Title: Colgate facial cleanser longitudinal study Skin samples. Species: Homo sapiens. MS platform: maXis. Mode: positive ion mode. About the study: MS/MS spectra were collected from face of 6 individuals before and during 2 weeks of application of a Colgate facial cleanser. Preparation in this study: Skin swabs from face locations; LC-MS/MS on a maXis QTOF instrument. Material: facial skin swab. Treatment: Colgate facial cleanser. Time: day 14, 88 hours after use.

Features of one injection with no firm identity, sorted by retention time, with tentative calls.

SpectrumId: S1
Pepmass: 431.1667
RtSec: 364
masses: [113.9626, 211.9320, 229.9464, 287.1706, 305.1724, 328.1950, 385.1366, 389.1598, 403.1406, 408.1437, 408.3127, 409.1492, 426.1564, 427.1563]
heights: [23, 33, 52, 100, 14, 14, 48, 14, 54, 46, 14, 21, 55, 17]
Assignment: Unassigned.

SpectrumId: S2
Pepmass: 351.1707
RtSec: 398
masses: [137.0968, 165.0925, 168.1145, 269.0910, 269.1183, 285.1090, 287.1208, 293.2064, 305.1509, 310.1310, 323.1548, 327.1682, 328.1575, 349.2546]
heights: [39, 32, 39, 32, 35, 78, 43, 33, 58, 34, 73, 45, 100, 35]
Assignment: Low-mass fragments fit 137.0968 C9H13O+.

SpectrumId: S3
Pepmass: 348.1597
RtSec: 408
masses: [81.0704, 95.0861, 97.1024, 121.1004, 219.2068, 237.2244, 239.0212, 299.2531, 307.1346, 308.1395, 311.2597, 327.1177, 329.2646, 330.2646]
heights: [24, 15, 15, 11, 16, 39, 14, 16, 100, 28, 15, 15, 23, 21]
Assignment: Low-mass fragments fit 95.0861 C7H11+, 81.0704 C6H9+.

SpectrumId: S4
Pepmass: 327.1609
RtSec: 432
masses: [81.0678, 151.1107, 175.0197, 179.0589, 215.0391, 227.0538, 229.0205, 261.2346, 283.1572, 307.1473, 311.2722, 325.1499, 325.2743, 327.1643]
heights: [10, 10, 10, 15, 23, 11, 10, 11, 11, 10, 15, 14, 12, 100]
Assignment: No annotation.

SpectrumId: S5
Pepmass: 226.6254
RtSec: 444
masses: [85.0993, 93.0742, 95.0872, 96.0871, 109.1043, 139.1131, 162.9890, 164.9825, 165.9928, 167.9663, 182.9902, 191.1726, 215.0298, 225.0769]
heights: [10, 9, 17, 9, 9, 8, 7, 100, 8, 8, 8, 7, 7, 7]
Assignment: Unassigned.

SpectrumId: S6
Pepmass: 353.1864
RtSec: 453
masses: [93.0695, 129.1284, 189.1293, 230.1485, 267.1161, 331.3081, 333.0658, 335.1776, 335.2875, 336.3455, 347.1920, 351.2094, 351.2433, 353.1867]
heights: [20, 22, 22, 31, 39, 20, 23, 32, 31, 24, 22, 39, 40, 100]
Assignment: Tentative composition C21H25N2O3+. Some main peaks are unassigned, so the spectrum may be mixed.

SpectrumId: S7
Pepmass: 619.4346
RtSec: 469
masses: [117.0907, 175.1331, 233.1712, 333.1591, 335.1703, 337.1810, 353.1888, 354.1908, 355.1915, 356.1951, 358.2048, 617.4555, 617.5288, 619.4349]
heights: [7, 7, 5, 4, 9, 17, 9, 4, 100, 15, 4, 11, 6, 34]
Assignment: Tentative composition C40H59O5+.
Fragment ions: 117.0907 C6H13O2+; 175.1331 C9H19O3+; 337.1810 C22H25O3+; 355.1915 C22H27O4+; 619.4349 C40H59O5+ (precursor)

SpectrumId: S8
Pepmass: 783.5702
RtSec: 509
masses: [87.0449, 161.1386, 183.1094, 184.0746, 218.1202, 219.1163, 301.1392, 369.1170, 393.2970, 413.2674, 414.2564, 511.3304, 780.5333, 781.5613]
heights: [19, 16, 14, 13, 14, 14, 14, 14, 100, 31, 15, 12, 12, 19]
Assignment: Low-mass fragments fit 161.1386 C6H17N4O+, 87.0449 C4H7O2+.
